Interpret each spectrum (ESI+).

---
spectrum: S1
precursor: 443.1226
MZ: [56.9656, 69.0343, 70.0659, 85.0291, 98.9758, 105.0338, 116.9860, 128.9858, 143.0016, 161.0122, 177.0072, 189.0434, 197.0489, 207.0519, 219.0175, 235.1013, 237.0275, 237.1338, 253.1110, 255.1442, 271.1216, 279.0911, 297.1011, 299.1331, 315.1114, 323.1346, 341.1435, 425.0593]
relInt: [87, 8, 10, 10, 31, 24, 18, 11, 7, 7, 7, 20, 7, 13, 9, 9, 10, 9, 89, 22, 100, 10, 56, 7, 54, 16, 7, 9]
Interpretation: Likely calcium adduct ion: CaC18H27O10+. CE 27.5.

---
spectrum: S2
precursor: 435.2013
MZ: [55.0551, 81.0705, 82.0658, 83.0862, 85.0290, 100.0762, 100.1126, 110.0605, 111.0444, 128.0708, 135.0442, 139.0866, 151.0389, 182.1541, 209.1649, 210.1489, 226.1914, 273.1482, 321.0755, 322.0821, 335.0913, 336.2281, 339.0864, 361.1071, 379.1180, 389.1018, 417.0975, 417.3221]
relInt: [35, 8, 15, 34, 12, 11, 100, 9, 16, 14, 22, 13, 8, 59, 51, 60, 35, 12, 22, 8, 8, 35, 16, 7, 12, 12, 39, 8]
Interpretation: Mass differences fit C6H10O5 to 273.1482. Fragments with one fitting formula: 128.0708 C6H10NO2+, 111.0444 C6H7O2+, 100.1126 C6H14N+. No confident formula. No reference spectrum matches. CE 27.5.

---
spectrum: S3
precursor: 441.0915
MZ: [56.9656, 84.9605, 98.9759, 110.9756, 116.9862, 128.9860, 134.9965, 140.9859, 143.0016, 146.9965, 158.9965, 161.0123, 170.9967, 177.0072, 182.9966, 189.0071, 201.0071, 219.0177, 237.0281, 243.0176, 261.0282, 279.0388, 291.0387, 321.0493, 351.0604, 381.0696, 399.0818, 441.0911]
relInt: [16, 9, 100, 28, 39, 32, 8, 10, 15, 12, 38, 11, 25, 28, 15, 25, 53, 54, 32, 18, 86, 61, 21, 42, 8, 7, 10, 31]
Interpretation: Likely metal adduct ion. CE 27.5.

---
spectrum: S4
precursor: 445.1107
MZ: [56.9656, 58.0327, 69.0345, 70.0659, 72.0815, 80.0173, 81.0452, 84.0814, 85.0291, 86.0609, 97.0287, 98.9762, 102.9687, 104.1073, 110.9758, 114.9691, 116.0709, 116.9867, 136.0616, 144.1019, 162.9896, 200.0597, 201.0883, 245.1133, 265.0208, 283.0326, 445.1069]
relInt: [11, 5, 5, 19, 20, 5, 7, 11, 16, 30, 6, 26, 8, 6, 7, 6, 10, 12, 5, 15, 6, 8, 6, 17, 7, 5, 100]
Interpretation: Fragments with one fitting formula: 144.1019 C7H14NO2+, 116.0709 C5H10NO2+, 81.0452 C4H5N2+. No confident formula. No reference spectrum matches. CE 27.5.

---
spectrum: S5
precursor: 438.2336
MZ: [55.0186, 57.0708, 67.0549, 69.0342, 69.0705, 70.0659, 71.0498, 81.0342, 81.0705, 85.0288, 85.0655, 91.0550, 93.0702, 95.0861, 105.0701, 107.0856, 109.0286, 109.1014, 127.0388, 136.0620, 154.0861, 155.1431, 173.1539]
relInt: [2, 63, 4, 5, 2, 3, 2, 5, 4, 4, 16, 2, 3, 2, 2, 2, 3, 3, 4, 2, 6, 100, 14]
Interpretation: Fragments with one fitting formula: 173.1539 C10H21O2+, 155.1431 C10H19O+, 154.0861 C8H12NO2+. No confident formula. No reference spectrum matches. CE 27.5.

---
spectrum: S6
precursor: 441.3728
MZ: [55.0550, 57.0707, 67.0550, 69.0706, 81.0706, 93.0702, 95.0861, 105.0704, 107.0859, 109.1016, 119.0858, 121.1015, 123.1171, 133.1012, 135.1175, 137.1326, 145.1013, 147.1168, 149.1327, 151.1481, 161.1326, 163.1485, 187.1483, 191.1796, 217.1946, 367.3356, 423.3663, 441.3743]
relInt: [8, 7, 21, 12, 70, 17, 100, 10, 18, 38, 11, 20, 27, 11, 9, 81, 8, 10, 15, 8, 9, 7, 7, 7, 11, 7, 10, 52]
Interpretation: Fragments: 137.1326 C10H17+, 95.0861 C7H11+, 81.0706 C6H9+. C30H49O2+; most likely C30H48O2 as [M+H]+. No structure assigned. Class: Prenol lipids. CE 27.5.
Structure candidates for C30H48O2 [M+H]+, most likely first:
allobetulone, CC1(C)CCC23CCC4(C)C(CCC5C6(C)CCC(=O)C(C)(C)C6CCC54C)C2C1OC3 0.08
Canophyllal, CC1C(=O)CCC2C1(C)CCC1C2(C)CCC2(C)C3CC(C)(C)CCC3(C=O)CCC12C 0.06
something else 0.86

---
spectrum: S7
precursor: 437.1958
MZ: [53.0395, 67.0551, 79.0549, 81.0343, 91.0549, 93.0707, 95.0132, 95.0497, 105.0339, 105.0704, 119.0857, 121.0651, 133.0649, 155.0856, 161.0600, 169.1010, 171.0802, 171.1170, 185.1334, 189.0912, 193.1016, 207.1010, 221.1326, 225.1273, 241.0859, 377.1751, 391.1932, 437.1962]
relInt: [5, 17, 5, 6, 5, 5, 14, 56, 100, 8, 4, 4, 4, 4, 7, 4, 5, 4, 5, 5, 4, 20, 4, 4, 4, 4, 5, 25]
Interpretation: Tentative composition C26H29O6+. CE 27.5.

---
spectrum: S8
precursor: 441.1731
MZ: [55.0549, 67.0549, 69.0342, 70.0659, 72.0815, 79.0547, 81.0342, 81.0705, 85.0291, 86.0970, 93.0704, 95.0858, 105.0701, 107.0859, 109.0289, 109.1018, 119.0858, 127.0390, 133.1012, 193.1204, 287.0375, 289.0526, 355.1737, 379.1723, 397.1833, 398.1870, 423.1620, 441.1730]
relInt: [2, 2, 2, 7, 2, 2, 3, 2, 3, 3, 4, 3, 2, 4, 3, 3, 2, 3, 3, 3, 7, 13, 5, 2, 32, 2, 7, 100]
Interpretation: Mass differences fit CO2 to 397.1833, C3H2O3 to 355.1737. Fragments with one fitting formula: 107.0859 C8H11+, 95.0858 C7H11+, 93.0704 C7H9+. No confident formula. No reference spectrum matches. CE 27.5.

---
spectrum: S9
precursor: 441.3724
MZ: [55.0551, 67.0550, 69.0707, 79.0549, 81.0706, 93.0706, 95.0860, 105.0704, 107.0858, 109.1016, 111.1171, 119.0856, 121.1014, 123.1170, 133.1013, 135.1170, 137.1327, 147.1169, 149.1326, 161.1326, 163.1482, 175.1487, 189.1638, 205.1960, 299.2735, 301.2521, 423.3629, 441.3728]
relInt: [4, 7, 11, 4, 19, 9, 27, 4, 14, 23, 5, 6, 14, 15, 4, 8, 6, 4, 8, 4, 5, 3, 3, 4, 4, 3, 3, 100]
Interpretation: Mass differences fit H2O to 423.3629. C30H49O2+; most likely C30H48O2 as [M+H]+. No structure assigned. CE 27.5.
Structure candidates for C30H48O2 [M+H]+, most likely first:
allobetulone, CC1(C)CCC23CCC4(C)C(CCC5C6(C)CCC(=O)C(C)(C)C6CCC54C)C2C1OC3 0.08
Canophyllal, CC1C(=O)CCC2C1(C)CCC1C2(C)CCC2(C)C3CC(C)(C)CCC3(C=O)CCC12C 0.06
something else 0.86

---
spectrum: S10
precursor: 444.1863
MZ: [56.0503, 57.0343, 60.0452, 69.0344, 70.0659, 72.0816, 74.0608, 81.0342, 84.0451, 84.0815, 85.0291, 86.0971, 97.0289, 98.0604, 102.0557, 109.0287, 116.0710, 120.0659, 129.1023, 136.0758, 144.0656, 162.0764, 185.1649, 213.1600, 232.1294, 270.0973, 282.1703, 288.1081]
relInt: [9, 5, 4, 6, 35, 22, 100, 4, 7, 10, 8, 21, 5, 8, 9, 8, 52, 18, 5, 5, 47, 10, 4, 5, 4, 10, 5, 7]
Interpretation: Assigned ions: 144.0656 C6H10NO3+, 116.0710 C5H10NO2+, 74.0608 C3H8NO+, 70.0659 C4H8N+. C20H30NO10+; most likely C20H29NO10 as [M+H]+. No structure assigned. CE 27.5.

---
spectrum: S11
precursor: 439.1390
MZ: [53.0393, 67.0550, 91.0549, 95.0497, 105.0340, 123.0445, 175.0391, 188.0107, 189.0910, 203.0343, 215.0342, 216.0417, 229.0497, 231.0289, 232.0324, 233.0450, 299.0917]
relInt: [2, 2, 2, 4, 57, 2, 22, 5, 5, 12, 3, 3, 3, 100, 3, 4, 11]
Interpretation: Tentative composition C24H23O8+. CE 27.5.

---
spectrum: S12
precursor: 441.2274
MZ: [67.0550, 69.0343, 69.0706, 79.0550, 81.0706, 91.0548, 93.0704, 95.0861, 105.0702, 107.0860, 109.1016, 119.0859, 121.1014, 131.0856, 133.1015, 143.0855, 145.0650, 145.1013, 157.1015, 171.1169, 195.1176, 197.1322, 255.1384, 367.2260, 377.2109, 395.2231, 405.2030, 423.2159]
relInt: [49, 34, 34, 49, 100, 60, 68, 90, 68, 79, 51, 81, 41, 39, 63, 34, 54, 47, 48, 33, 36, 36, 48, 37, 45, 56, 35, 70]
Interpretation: Mass differences fit CH2O2 to 395.2231, CH2O2 + H2O to 377.2109. Fragments with one fitting formula: 119.0859 C9H11+, 107.0860 C8H11+, 95.0861 C7H11+. No confident formula. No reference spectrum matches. CE 27.5.

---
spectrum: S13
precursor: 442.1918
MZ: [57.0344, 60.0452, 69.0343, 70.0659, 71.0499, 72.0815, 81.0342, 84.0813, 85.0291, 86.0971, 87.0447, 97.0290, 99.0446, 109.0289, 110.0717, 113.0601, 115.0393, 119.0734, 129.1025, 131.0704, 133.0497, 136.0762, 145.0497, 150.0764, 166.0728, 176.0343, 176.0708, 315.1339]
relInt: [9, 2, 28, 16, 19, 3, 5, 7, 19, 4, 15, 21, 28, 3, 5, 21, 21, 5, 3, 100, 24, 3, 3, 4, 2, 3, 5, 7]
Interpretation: C17H32NO12+; most likely C17H28O12 as [M+NH4]+. No structure assigned. CE 27.5.

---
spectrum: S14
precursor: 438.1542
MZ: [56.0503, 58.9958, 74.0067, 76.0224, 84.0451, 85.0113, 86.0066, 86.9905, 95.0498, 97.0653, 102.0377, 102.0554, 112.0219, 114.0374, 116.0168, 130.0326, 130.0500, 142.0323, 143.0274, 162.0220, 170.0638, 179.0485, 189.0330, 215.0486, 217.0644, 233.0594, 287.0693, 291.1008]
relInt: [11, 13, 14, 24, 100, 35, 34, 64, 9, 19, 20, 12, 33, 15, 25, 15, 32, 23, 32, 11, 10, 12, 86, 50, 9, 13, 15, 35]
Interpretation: C16H28N3O9S+; most likely C16H27N3O9S as [M+H]+. No structure assigned. CE 27.5.

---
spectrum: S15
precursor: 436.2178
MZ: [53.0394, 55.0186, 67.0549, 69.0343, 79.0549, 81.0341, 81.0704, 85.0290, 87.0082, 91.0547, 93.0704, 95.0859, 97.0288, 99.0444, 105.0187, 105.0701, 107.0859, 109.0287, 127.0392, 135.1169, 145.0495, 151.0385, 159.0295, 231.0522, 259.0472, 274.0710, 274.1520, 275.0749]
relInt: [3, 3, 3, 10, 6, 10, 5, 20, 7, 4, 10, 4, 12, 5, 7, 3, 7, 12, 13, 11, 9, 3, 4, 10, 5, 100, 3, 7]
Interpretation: Tentative composition C19H34NO10+. This spectrum alone may not be enough to confirm it. CE 27.5.

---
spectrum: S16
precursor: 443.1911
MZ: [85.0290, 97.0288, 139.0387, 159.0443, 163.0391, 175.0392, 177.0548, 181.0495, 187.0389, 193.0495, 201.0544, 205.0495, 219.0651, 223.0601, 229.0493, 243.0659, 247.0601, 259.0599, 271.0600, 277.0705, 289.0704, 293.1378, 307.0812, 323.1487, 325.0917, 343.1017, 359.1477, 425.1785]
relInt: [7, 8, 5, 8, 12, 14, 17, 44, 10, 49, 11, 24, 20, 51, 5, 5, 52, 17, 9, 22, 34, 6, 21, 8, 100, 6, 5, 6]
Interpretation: Likely calcium adduct ion: CaC15H35N2O10+. CE 27.5.

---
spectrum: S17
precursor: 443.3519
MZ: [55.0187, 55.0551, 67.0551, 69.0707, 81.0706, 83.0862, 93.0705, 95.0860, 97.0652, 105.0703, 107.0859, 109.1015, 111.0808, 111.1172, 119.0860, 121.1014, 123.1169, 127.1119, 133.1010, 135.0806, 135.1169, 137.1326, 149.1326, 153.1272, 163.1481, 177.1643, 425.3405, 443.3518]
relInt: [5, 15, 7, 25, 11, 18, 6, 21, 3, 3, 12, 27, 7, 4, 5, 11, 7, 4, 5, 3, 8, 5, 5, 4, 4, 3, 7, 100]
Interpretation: C29H47O3+; most likely C29H46O3 as [M+H]+. No structure assigned. CE 27.5.

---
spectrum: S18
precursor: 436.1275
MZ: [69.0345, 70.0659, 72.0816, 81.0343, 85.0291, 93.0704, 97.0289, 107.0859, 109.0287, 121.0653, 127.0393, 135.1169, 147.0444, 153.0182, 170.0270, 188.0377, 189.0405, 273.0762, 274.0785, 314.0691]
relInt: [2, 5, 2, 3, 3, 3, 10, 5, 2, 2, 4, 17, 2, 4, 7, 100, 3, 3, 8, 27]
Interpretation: Fragments with one fitting formula: 135.1169 C10H15+, 97.0289 C5H5O2+. No confident formula. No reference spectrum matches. CE 27.5.

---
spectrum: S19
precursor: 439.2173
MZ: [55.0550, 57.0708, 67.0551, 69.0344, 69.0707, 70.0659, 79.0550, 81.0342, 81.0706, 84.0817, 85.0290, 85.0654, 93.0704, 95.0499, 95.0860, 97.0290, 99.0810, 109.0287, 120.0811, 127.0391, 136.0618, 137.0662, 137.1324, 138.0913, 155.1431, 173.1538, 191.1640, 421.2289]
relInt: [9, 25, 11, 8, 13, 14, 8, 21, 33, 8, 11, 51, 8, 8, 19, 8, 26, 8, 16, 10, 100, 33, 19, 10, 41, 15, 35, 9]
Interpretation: Fragments with one fitting formula: 155.1431 C10H19O+, 136.0618 C5H6N5+, 99.0810 C6H11O+. No confident formula. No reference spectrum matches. CE 27.5.

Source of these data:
Species named by the depositors: Citrus trifoliata
Instrument: Q Exactive
Title: Reference metabolome of Citrus trifoliata, several tissues, redundant spectra removed
